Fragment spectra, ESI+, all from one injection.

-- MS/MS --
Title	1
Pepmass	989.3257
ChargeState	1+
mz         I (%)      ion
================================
125.1526   1
152.0241   1
161.0600   6          C10H9O2+
177.0538   2
185.0412   2
193.0863   4          C11H13O3+
207.0653   3          C11H11O4+
215.0675   17         C11H12NaO3+
326.9826   2
372.3496   2
407.0941   7          C17H20NaO10+
409.1104   14         C17H22NaO10+
411.1279   5
505.9795   2
600.1801   22         C28H33NaO13+•
601.1863   9
603.2074   4
605.2181   2          C28H38NaO13+
694.6857   2
779.2501   10         C38H44NaO16+
809.2630   3          C39H46NaO17+
989.3243   100        precursor
Annotation: Tentative composition C45H58NaO23+. Another ion of the same compound would help confirm this. It comes off at 295 s.

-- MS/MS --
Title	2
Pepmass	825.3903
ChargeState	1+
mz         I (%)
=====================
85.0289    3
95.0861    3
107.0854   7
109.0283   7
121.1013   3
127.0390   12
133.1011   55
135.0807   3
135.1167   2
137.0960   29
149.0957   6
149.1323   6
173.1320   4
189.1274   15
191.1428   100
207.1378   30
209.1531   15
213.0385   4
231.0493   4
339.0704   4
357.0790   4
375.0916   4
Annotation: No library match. Formula: undetermined. Small ions: 149.1323 C11H17+, 133.1011 C10H13+, 107.0854 C8H11+. It comes off at 330 s.

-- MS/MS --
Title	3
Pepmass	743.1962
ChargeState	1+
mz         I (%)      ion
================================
147.0439   100        C9H7O2+
221.0806   16         C12H13O4+
314.8094   3
315.0857   6          C17H15O6+
338.3160   4
421.0089   3
462.0936   38         C25H18O9+•
505.1117   3
Annotation: Tentative composition C39H35O15+. It comes off at 427 s.

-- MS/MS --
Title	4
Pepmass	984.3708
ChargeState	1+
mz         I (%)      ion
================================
161.0593   7          C10H9O2+
167.0704   8          C9H11O3+
175.0387   6          C10H7O3+
193.0860   12         C11H13O3+
207.0649   100        C11H11O4+
338.1136   6
338.1490   7
351.1067   4          C17H19O8+
369.1180   5          C17H21O9+
383.1494   14         C22H23O6+
385.1606   5          C29H21O+
401.1558   7          C29H21O2+
474.9052   5
Annotation: Tentative composition C45H62NO23+. Class: Lignan glycosides. It comes off at 292 s.

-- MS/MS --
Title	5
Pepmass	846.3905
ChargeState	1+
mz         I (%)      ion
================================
133.1010   40         C10H13+
135.0807   11         C9H11O+
137.0960   23         C9H13O+
149.1324   21         C11H17+
173.1328   13         C13H17+
179.0706   17         C10H11O3+
181.0492   25         C9H9O4+
191.0701   27         C11H11O3+
191.1428   60         C13H19O+
205.0495   100        C11H9O4+
205.1591   17         C14H21O+
206.0575   12         C11H10O4+•
207.0650   39         C11H11O4+
209.0816   18
210.0882   19         C9H12N3O3+
223.0600   17         C11H11O5+
353.1954   43         C19H29O6+
368.1109   13
369.2072   12
385.1270   67
386.1206   10         C15H20N3O9+
575.2462   33
Annotation: Tentative composition C44H56N5O12+. Another ion of the same compound would help confirm this. It comes off at 294 s.

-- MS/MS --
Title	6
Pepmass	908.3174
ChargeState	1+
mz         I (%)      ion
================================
109.0288   29         C6H5O2+
121.8461   6
127.0388   21         C6H7O3+
169.0493   25         C8H9O4+
177.0544   100        C10H9O3+
179.8183   6
225.9946   6
229.0703   8          C10H13O6+
245.9269   6
266.2333   6
303.0852   9          C16H15O6+
303.1534   6
331.7068   6
345.0971   12         C18H17O7+
557.1651   13         C28H29O12+
888.5554   8
Annotation: Likely formula C42H50O21 ([M+NH4]+, ion C42H54NO21+). Class: Carboxylic acids and derivatives. It comes off at 406 s.

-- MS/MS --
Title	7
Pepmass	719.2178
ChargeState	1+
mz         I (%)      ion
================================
50.9506    1
70.9557    1
207.0651   2
209.0790   2
331.0811   22         C17H15O7+
361.0912   100        C18H17O8+
388.4771   2
402.9546   2
557.1647   39         C28H29O12+
Annotation: Likely formula C34H38O17 ([M+H]+, ion C34H39O17+). It comes off at 287 s.

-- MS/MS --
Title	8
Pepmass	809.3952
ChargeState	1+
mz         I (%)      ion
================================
69.0341    2
85.0289    2
107.0857   7          C8H11+
109.0285   4
121.1012   1
127.0390   7          C6H7O3+
133.1011   58         C10H13+
135.0804   2
137.0959   27         C9H13O+
149.1319   5          C11H17+
163.1482   3
173.1328   4          C13H17+
191.1427   100        C13H19O+
209.1533   11         C13H21O2+
213.0392   4
231.0496   3
338.3122   2
339.0708   3
357.0802   3
375.0919   2
421.1836   1
547.2164   1
Annotation: Tentative composition C41H61O16+. This scan alone may not settle the call. It comes off at 356 s.

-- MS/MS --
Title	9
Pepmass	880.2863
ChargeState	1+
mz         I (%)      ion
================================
108.9849   2
109.0285   17         C6H5O2+
124.1062   1
127.0393   7          C6H7O3+
145.0289   3
169.0491   19         C8H9O4+
177.0543   100        C10H9O3+
229.0712   3
285.0767   4          C16H13O5+
303.0862   7          C16H15O6+
311.1019   2
345.0950   12
363.0017   2
391.3197   2
423.9679   2
557.1686   4
747.2313   3
815.8565   2
Annotation: Tentatively COc1cc(C=CC(=O)OCC2OC(COC(C)=O)(OC3OC(COC(C)=O)C(O)C(OC(C)=O)C3OC(C)=O)C(OC(=O)C=Cc3ccc(O)c(OC)c3)C2O)ccc1O or a related isomer (C40H46O21, [M+NH4]+). Class: Carboxylic acids and derivatives. It comes off at 406 s.
Chance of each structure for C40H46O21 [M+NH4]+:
  COc1cc(C=CC(=O)OCC2OC(COC(C)=O)(OC3OC(COC(C)=O)C(OC(C)=O)C(O)C3OC(C)=O)C(OC(=O)C=Cc3ccc(O)c(OC)c3)C2O)ccc1O 0.30
  COc1cc(C=CC(=O)OCC2OC(COC(C)=O)(OC3OC(COC(C)=O)C(O)C(OC(C)=O)C3OC(C)=O)C(OC(=O)C=Cc3ccc(O)c(OC)c3)C2O)ccc1O 0.19
  COc1cc(C=CC(=O)OCC2OC(COC(C)=O)(OC3OC(COC(C)=O)C(OC(C)=O)C(OC(C)=O)C3O)C(OC(=O)C=Cc3ccc(O)c(OC)c3)C2O)ccc1O 0.09
  not listed 0.42

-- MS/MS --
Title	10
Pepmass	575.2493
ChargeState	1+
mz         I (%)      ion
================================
136.8593   4
175.0383   14         C10H7O3+
189.1276   10         C13H17O+
207.0649   100        C11H11O4+
207.1376   15         C13H19O2+
245.0814   5          C14H13O4+
311.1271   26         C19H19O4+
338.1652   4
338.2007   6
339.1227   10         C20H19O5+
351.1060   4
363.1551   3
367.1887   6
376.0360   4
395.1859   10         C24H27O5+
Annotation: Tentative composition C30H39O11+. It comes off at 322 s.

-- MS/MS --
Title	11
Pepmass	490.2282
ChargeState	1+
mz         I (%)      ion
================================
57.0343    6          C3H5O+
71.0497    55         C4H7O+
73.0290    1
75.0445    4          C3H7O2+
83.0497    5          C5H7O+
85.0288    100        C4H5O2+
87.0446    3
97.0290    2
110.0604   1
111.0443   3
127.0391   4          C6H7O3+
129.0546   71         C6H9O3+
145.0494   5          C6H9O4+
146.0816   2
147.0650   26         C6H11O4+
162.0759   2
164.0917   6          C6H14NO4+
165.0905   15         C10H13O2+
180.0877   1
255.0853   1
281.0352   1
473.6551   1
Annotation: Tentatively Eugenol rutinoside, C=CCc1ccc(OC2OC(COC3OC(C)C(O)C(O)C3O)C(O)C(O)C2O)c(OC)c1 or a related isomer (C22H32O11, [M+NH4]+). It comes off at 289 s.
Chance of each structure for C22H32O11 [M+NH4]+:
  Eugenol rutinoside, C=CCc1ccc(OC2OC(COC3OC(C)C(O)C(O)C3O)C(O)C(O)C2O)c(OC)c1 0.35
  not listed 0.65

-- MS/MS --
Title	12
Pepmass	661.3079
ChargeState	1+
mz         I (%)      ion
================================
101.1286   4
107.0861   7          C8H11+
109.0287   9          C6H5O2+
127.0390   14         C6H7O3+
132.0898   4
133.1010   76         C10H13+
137.0958   39         C9H13O+
149.1328   5          C11H17+
173.1321   6          C13H17+
191.1427   100        C13H19O+
207.0649   6          C11H11O4+
209.1532   19         C13H21O2+
213.0383   5
375.0916   5          C15H19O11+
394.1015   5
394.8712   6
401.4272   5
419.1861   5
Annotation: Tentative composition C31H49O15+. It comes off at 310 s.

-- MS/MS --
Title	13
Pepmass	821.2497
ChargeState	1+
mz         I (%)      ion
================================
58.8903    4
175.0392   15         C10H7O3+
181.0491   16         C9H9O4+
187.0735   5
207.0649   100        C11H11O4+
311.7862   5
369.1148   6
630.8824   6
Annotation: Tentative composition C38H45O20+. It comes off at 283 s.

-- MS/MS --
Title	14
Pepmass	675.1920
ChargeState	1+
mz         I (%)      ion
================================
87.9709    5
203.1077   6          C13H15O2+
207.0647   7          C11H11O4+
254.9554   6
298.7416   5
338.1132   7
338.1478   14         C19H23NaO4+•
345.0600   8
347.0762   100        C17H15O8+
389.2728   6
513.1395   34
Annotation: Tentative composition C30H36NaO16+. This scan alone may not settle the call. It comes off at 297 s.

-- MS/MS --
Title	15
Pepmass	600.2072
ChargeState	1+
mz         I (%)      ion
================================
149.0597   10         C9H9O2+
153.0186   10         C7H5O4+
153.0914   8          C9H13O2+
167.0710   5          C9H11O3+
177.0544   26         C10H9O3+
179.0708   8          C10H11O3+
181.0860   18         C10H13O3+
182.0947   7
185.9836   5
192.0783   18         C11H12O3+•
209.0804   100        C11H13O4+
210.0885   37         C11H14O4+•
226.0001   5
301.0774   5          C9H17O11+
308.0185   5
323.0508   6
329.0649   80         C17H13O7+
331.0806   8          C17H15O7+
350.3604   5
359.0747   14         C18H15O8+
360.0829   6
551.3047   5
Annotation: Likely formula C30H30O12 ([M+NH4]+, ion C30H34NO12+). It comes off at 303 s.
Chance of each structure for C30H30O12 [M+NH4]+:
  COc1cc(C(OC)C(COC(C)=O)Oc2c(OC)cc(-c3cc(=O)c4c(O)cc(O)cc4o3)cc2OC)ccc1O 0.11
  not listed 0.89

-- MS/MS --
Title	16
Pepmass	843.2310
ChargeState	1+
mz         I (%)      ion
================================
60.9256    3
82.8759    6
111.8711   4
261.9624   4
331.0764   4
338.3302   10
338.3684   8
343.0792   16         C16H16NaO7+
403.1021   6
495.2869   5
510.9134   4
579.1529   6
597.1571   100        C28H30NaO13+
697.4572   5
745.8367   5
843.2321   54         precursor
Annotation: Tentative composition C38H44NaO20+. It comes off at 381 s.
Chance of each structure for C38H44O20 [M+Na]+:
  COc1cc(C=CC(=O)OCC2OC(COC(C)=O)(OC3OC(COC(C)=O)C(O)C(O)C3OC(C)=O)C(OC(=O)C=Cc3ccc(O)c(OC)c3)C2O)ccc1O 0.13
  not listed 0.87

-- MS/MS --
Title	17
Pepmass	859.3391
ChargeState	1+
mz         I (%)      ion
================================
121.0285   22         C7H5O2+
133.1014   12         C10H13+
175.0385   7          C10H7O3+
191.1429   19         C13H19O+
207.0649   100
216.1445   7
283.0820   11
342.3263   6
352.7054   6
387.1311   7
403.0460   7
687.6317   7
747.2217   8
Annotation: Tentative composition C42H52N4NaO14+. Another ion of the same compound would help confirm this. It comes off at 317 s.

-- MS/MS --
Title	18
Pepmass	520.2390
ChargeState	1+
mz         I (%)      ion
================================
57.0342    4          C3H5O+
69.0342    3
71.0497    52         C4H7O+
75.0446    3
83.0495    11         C5H7O+
85.0288    99         C4H5O2+
111.0441   6          C6H7O2+
129.0546   72         C6H9O3+
144.0656   3
146.0810   5
147.0650   19         C6H11O4+
154.0622   5
162.0758   5          C6H12NO4+
163.0750   16         C10H11O2+
164.0921   8          C6H14NO4+
173.0595   3
180.0864   5          C6H14NO5+
195.1014   100        C11H15O3+
207.1015   6          C12H15O3+
221.0808   3
287.1268   4
305.1375   9
Annotation: Tentatively C=CCc1cc(OC)c(OC2OC(COC3OC(C)C(O)C(O)C3O)C(O)C(O)C2O)c(OC)c1 or a related isomer (C23H34O12, [M+NH4]+). Class: Organooxygen compounds. It comes off at 288 s.
Chance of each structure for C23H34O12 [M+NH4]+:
  C=CCc1cc(OC)c(OC2OC(COC3OC(C)C(O)C(O)C3O)C(O)C(O)C2O)c(OC)c1 0.38
  not listed 0.62

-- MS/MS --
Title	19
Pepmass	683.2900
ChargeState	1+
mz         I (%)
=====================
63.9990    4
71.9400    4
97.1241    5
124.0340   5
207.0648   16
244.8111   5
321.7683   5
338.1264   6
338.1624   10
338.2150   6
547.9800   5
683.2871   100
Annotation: Tentative composition C31H48NaO15+. Another ion of the same compound would help confirm this. It comes off at 311 s.

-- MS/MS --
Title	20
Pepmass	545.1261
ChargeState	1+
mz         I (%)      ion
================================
156.9450   1
237.9569   1
294.7550   2
382.0649   10         C18H15NaO8+•
383.0728   87         C18H16NaO8+
513.1002   2
541.6923   2
545.1259   100        precursor
Annotation: Likely formula C24H26O13 ([M+Na]+, ion C24H26NaO13+). Class: Flavonoids. It comes off at 285 s.
Chance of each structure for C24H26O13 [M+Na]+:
  Iridin, COc1cc(-c2coc3cc(OC4OC(CO)C(O)C(O)C4O)c(OC)c(O)c3c2=O)cc(O)c1OC 0.49
  chrysosplenoside A, COc1cc(O)c2c(=O)c(OC)c(-c3cc(O)c(OC)cc3OC3OC(CO)C(O)C(O)C3O)oc2c1 0.10
  Tridaxidone, COc1ccc(-c2oc3cc(OC4OC(CO)C(O)C(O)C4O)c(OC)c(O)c3c(=O)c2OC)c(O)c1 0.07
  COc1cc(O)c2c(=O)c(OC)c(-c3cc(OC)c(O)c(OC4OC(CO)C(O)C(O)C4O)c3)oc2c1 0.03
  not listed 0.31

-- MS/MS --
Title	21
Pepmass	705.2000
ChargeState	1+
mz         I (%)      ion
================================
85.0289    2
97.0288    1
126.0912   1
127.0388   1
207.0648   7          C11H11O4+
271.1067   1
283.1072   2
289.1201   1
301.1187   4
319.1285   13
345.0596   5          C17H13O8+
347.0756   100        C17H15O8+
543.1491   37         C27H27O12+
705.2055   1          precursor
Annotation: Likely formula C33H36O17 ([M+H]+, ion C33H37O17+). It comes off at 291 s.

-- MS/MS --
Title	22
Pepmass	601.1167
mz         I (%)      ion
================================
86.1027    3
127.0391   6          C6H7O3+
133.1011   27         C10H13+
137.0960   14         C9H13O+
149.1322   4          C11H17+
185.9906   2
191.1428   31         C13H19O+
209.1532   11
231.0488   5          C7H12NaO7+
271.0417   6          C9H12NaO8+
351.2518   3
353.0615   12
462.5611   3
557.1246   41         C25H26NaO13+
601.1152   100        precursor
Annotation: Tentative composition C26H26NaO15+. It comes off at 315 s.

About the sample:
Source: Adenium obesum
Mass spectrometer: Orbitrap Fusion
Study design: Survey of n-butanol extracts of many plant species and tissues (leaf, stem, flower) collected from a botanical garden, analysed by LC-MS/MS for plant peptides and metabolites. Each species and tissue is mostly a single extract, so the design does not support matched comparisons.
Setting: botanical garden, adult live plants
Material: leaf
Data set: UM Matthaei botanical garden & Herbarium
